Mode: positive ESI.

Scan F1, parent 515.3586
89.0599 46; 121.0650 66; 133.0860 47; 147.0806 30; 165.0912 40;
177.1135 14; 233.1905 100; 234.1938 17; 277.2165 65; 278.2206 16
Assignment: Tentatively CC(C)(C)CC(C)(C)c1ccc(OCCOCCOCCOCCOCCOCCOCCO)cc1 (C28H50O8, [M+H]+). Class: Benzene and substituted derivatives. Observed at 398 s.
Assigned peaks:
  121.0650 = C8H9O+
  147.0806 = C10H11O+
  165.0912 = C10H13O2+
  233.1905 = C16H25O+
  277.2165 = C18H29O2+
Chance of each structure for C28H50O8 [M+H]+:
  CC(C)(C)CC(C)(C)c1ccc(OCCOCCOCCOCCOCCOCCOCCO)cc1 (64%)
  CCCCCCCCc1ccc(OCCOCCOCCOCCOCCOCCOCCO)cc1 (3%)
  something else (33%)

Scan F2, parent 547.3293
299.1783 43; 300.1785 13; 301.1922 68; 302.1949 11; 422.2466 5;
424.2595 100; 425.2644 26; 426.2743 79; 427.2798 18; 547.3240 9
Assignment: C32H43N4O4+; most likely C32H42N4O4 as [M+H]+. No structure assigned. Class: Tetrapyrroles and derivatives. Observed at 271 s.
Assigned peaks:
  300.1785 = C13H24N4O4+•
  301.1922 = C18H25N2O2+
  422.2466 = C30H32NO+
  424.2595 = C25H34N3O3+
  426.2743 = C25H36N3O3+
  547.3240 = C32H43N4O4+ precursor

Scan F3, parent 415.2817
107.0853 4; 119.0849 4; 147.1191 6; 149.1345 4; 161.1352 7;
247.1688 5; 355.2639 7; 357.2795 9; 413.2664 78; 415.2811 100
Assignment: Ion formula C24H40NaO4+; adduct and structure open. Observed at 356 s.

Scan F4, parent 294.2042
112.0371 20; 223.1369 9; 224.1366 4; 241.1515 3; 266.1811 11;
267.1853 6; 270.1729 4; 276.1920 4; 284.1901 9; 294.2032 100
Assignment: [M+Na]+ of C15H29NO3; probably N-Dodecanoyl-N-methylglycine, CCCCCCCCCCCC(=O)N(C)CC(=O)O or a near isomer. Observed at 376 s.

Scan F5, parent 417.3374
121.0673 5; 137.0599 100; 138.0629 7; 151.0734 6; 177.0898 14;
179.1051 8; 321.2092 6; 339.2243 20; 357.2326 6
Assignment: Best ion formula, uncertain: C27H45O3+. A better scan would help confirm this. Observed at 427 s.
Assigned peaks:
  137.0599 = C8H9O2+

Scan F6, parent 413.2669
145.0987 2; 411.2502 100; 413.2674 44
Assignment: Ion formula C24H38NaO4+; adduct and structure open. Observed at 340 s.

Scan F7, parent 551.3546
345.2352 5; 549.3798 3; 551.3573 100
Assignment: Best ion formula, uncertain: C29H52NaO8+. A better scan would help confirm this. Observed at 427 s.

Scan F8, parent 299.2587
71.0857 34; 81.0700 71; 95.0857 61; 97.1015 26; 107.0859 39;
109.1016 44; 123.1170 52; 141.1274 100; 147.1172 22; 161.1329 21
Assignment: Tentatively 10-Oxooctadecanoic acid, CCCCCCCCC(=O)CCCCCCCCC(=O)O (C18H34O3, [M+H]+). Class: Fatty Acyls. Observed at 432 s.
Assigned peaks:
  71.0857 = C5H11+
  81.0700 = C6H9+
  95.0857 = C7H11+
  97.1015 = C7H13+
  107.0859 = C8H11+
  109.1016 = C8H13+
  123.1170 = C9H15+
  141.1274 = C9H17O+
  147.1172 = C11H15+
  161.1329 = C12H17+
Chance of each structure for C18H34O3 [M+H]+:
  10-Oxooctadecanoic acid, CCCCCCCCC(=O)CCCCCCCCC(=O)O (65%)
  something else (35%)

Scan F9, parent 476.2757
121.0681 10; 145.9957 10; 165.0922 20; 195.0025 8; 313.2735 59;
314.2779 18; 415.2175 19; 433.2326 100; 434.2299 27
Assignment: Tentatively the lipid LPE 16:0 (C21H44NO7P, [M+Na]+). Observed at 385 s.
Assigned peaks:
  195.0025 = C3H9NaO6P+
  313.2735 = C19H37O3+
  433.2326 = C19H39NaO7P+ (C2H5N lost)

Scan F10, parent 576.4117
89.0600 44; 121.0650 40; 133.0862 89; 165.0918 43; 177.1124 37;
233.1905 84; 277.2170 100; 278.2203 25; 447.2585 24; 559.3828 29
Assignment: Tentatively Anapoe-X-114, CC(C)(C)CC(C)(C)c1ccc(OCCOCCOCCOCCOCCOCCOCCOCCO)cc1 (C30H54O9, [M+NH4]+). Observed at 401 s.
Assigned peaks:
  89.0600 = C4H9O2+
  121.0650 = C8H9O+
  133.0862 = C6H13O3+
  165.0918 = C10H13O2+
  177.1124 = C8H17O4+
  233.1905 = C16H25O+
  277.2170 = C18H29O2+
  447.2585 = C22H39O9+
  559.3828 = C30H55O9+ (NH3 lost)
Chance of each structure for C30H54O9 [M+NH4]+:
  Anapoe-X-114, CC(C)(C)CC(C)(C)c1ccc(OCCOCCOCCOCCOCCOCCOCCOCCO)cc1 (51%)
  CCCCCCCCc1ccc(OCCOCCOCCOCCOCCOCCOCCOCCO)cc1 (11%)
  something else (38%)

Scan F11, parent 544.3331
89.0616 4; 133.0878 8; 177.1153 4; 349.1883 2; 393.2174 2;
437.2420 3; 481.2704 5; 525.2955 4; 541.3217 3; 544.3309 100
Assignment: Best ion formula, uncertain: C24H50NO12+. The call may need more than this one scan. Observed at 371 s.

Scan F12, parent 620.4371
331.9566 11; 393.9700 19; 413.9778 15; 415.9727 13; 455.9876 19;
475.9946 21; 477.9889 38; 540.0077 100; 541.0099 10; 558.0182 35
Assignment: Ion formula C32H62NO10+; adduct and structure open. A better scan would help confirm this. Some main peaks are unassigned, so the spectrum may be mixed. Observed at 404 s.

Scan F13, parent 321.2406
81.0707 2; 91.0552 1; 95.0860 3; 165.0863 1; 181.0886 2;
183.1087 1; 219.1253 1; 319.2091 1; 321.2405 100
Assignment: Best ion formula, uncertain: C18H34NaO3+. Observed at 433 s.

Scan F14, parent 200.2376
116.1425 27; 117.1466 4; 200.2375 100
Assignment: Ion formula C13H30N+; adduct and structure open. Class: Organonitrogen compounds. A better scan would help confirm this. Observed at 274 s.
Assigned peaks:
  116.1425 = C7H18N+ (C6H12 lost)
  200.2375 = C13H30N+ precursor

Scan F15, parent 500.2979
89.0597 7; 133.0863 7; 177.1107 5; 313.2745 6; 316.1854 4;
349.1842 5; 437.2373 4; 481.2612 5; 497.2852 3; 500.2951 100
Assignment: Fragments with one fitting formula: 133.0863 C6H13O3+, 89.0597 C4H9O2+. Commonly read as 133.0863 (polyethylene glycol unit), 89.0597 (polyethylene glycol unit), though other structures fit. Observed at 372 s.

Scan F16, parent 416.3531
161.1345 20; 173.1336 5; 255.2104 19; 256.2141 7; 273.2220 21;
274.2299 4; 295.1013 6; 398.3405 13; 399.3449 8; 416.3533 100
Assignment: [M+H]+ of C27H45NO2; probably Tomatidine, CC1CCC2(NC1)OC1CC3C4CCC5CC(O)CCC5(C)C4CCC3(C)C1C2C or a near isomer. A better scan would help confirm this. Observed at 302 s.
Assigned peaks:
  173.1336 = C13H17+
  255.2104 = C19H27+
  273.2220 = C19H29O+
  274.2299 = C19H30O+•
  398.3405 = C27H44NO+ (H2O lost)
  416.3533 = C27H46NO2+ precursor
Chance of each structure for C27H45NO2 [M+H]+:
  Tomatidine, CC1CCC2(NC1)OC1CC3C4CCC5CC(O)CCC5(C)C4CCC3(C)C1C2C (47%)
  COC1CCC2C(CCC3C2CCC2(C)C3CC3OC4(CCC(C)CN4)C(C)C32)C1 (7%)
  CC1=C(CCC(C)CN)OC2CC3C4CCC5CC(O)CCC5(C)C4CCC3(C)C12 (4%)
  CC1CCC2(NC1)OC1CC3C4CCC5CCCCC5(C)C4CCC3(C)C1(O)C2C (in silico) (3%)
  something else (39%)

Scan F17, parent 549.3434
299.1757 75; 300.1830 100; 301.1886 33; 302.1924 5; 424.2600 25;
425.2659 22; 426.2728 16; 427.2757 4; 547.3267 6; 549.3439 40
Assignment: C32H45N4O4+; most likely C32H44N4O4 as [M+H]+. No structure assigned. A better scan would help confirm this. Observed at 272 s.
Assigned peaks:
  299.1757 = C18H23N2O2+
  300.1830 = C18H24N2O2+•
  424.2600 = C25H34N3O3+
  425.2659 = C25H35N3O3+•
  549.3439 = C32H45N4O4+ precursor

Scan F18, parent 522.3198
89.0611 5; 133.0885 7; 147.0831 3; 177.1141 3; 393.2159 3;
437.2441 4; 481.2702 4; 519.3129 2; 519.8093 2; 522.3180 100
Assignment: Best ion formula, uncertain: C25H49NO8P+. The call may need more than this one scan. Observed at 370 s.

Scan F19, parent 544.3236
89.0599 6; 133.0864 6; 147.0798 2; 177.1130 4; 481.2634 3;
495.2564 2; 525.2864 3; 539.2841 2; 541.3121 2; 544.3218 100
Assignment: Fragments with one fitting formula: 133.0864 C6H13O3+, 89.0599 C4H9O2+. Commonly read as 133.0864 (polyethylene glycol unit), 89.0599 (polyethylene glycol unit), though other structures fit. Observed at 372 s.

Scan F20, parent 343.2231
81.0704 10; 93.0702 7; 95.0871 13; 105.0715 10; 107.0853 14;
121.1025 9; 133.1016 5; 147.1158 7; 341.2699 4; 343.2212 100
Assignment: Best ion formula, uncertain: C17H31N2O5+. Observed at 435 s.

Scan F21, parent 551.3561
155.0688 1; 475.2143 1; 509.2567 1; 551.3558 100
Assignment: Best ion formula, uncertain: C29H52NaO8+. A better scan would help confirm this. Observed at 416 s.

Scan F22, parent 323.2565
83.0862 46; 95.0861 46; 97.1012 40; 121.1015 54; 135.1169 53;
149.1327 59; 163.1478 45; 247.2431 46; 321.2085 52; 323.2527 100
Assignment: Fragments with one fitting formula: 163.1478 C12H19+, 149.1327 C11H17+, 135.1169 C10H15+, 121.1015 C9H13+, 97.1012 C7H13+, 95.0861 C7H11+, 83.0862 C6H11+. Observed at 422 s.

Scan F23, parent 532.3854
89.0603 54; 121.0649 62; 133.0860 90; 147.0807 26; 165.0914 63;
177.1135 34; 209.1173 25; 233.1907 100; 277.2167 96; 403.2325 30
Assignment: [M+NH4]+ of C28H50O8, probably CC(C)(C)CC(C)(C)c1ccc(OCCOCCOCCOCCOCCOCCOCCO)cc1. Class: Benzene and substituted derivatives. Observed at 402 s.
Assigned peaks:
  121.0649 = C8H9O+
  147.0807 = C10H11O+
  165.0914 = C10H13O2+
  209.1173 = C12H17O3+
  233.1907 = C16H25O+ (*CCOc1ccc(C(C)(C)CC(C)(C)C)cc1)
  277.2167 = C18H29O2+ (*CCOCCOc1ccc(C(C)(C)CC(C)(C)C)cc1)
  403.2325 = C20H35O8+ (*c1ccc(OCCOCCOCCOCCOCCOCCOCCO)cc1)
Chance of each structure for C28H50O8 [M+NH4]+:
  CC(C)(C)CC(C)(C)c1ccc(OCCOCCOCCOCCOCCOCCOCCO)cc1 (76%)
  something else (24%)

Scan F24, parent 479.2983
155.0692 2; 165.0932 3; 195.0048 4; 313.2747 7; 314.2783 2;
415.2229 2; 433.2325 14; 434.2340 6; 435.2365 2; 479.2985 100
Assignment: Best ion formula, uncertain: C25H44NaO7+. Another ion of the same compound would help confirm this. Observed at 383 s.

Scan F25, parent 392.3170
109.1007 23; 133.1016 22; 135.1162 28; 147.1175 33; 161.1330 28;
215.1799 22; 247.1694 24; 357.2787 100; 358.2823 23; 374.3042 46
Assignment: [M+H]+ of C24H41NO3; a weak lead is CC(CCC(=O)O)C1CCC2C3C(O)CC4CC(N)CCC4(C)C3CCC12C or something close to it. Class: Steroids and steroid derivatives. Observed at 287 s.
Assigned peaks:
  109.1007 = C8H13+
  133.1016 = C10H13+
  135.1162 = C10H15+
  147.1175 = C11H15+
  161.1330 = C12H17+
  215.1799 = C16H23+
  247.1694 = C16H23O2+
  357.2787 = C24H37O2+ (H2O + NH3 lost)
  374.3042 = C24H40NO2+ (H2O lost)
Chance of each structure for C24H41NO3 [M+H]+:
  CC(CCC(=O)O)C1CCC2C3C(O)CC4CC(N)CCC4(C)C3CCC12C (12%)
  CC(CCC(=O)O)C1CCC2C3CCC4CC(N)CCC4(C)C3CC(O)C12C (8%)
  something else (80%)

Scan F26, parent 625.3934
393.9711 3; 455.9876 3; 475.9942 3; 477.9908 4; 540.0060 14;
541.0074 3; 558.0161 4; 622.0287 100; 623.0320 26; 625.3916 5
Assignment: Best ion formula, uncertain: C34H57O10+. The call may need more than this one scan. Some main peaks are unassigned, so the spectrum may be mixed. Observed at 366 s.

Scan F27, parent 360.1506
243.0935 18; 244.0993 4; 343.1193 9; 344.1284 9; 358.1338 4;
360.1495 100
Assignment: Ion formula C25H18N3+; adduct and structure open. A better scan would help confirm this. Observed at 282 s.

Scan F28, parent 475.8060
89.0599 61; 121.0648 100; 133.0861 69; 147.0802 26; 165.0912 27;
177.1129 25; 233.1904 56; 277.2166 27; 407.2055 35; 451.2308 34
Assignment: Fragments with one fitting formula: 133.0861 C6H13O3+, 121.0648 C8H9O+, 89.0599 C4H9O2+. Commonly read as 133.0861 (polyethylene glycol unit), 89.0599 (polyethylene glycol unit), though other structures fit. Observed at 394 s.

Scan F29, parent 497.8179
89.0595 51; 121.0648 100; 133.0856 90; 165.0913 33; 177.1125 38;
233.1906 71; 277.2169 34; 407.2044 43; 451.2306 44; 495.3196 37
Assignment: Fragments with one fitting formula: 165.0913 C10H13O2+, 121.0648 C8H9O+, 89.0595 C4H9O2+. Commonly read as 89.0595 (polyethylene glycol unit), though other structures fit. Observed at 394 s.

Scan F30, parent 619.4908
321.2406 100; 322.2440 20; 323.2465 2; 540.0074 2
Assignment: Best ion formula, uncertain: C36H68NaO6+. Observed at 432 s.
Assigned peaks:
  321.2406 = C18H34NaO3+

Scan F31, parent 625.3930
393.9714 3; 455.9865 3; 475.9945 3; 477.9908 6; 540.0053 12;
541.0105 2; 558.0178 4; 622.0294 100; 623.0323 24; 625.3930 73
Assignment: Ion formula C32H58NaO10+; adduct and structure open. Another ion of the same compound would help confirm this. Some main peaks are unassigned, so the spectrum may be mixed. Observed at 404 s.

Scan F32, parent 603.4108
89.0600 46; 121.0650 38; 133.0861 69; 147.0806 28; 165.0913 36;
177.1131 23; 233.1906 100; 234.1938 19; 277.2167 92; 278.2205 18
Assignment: Tentatively Igepal CA, CC(C)(C)CC(C)(C)c1ccc(OCCOCCOCCOCCOCCOCCOCCOCCOCCO)cc1 (C32H58O10, [M+H]+). Class: Benzene and substituted derivatives. Observed at 396 s.
Assigned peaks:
  89.0600 = C4H9O2+
  121.0650 = C8H9O+
  133.0861 = C6H13O3+
  147.0806 = C10H11O+
  165.0913 = C10H13O2+
  177.1131 = C8H17O4+
  233.1906 = C16H25O+
  277.2167 = C18H29O2+
Chance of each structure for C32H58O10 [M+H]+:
  Igepal CA, CC(C)(C)CC(C)(C)c1ccc(OCCOCCOCCOCCOCCOCCOCCOCCOCCO)cc1 (55%)
  something else (45%)

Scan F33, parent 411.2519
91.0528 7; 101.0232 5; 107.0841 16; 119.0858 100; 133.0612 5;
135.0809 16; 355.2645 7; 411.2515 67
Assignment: Best ion formula, uncertain: C24H36NaO4+. A better scan would help confirm this. Observed at 341 s.
Assigned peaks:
  101.0232 = C4H5O3+
  119.0858 = C9H11+
  135.0809 = C9H11O+
  411.2515 = C24H36NaO4+ precursor

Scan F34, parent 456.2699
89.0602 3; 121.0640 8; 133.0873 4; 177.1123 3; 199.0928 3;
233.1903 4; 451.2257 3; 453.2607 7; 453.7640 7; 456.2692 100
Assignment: Fragments with one fitting formula: 89.0602 C4H9O2+. Commonly read as 89.0602 (polyethylene glycol unit), though other structures fit. Observed at 393 s.

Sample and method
Organism or sample type: Homo sapiens
Mass spectrometer: maXis
Preparation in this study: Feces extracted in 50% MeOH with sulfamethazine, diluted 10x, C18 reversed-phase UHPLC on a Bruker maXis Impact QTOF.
Treatment: with buffer
Clinical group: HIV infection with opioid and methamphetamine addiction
Material: feces
Method: C18 RP-UHPLC, Bruker maXis Impact
Extract: 50% methanol
Title: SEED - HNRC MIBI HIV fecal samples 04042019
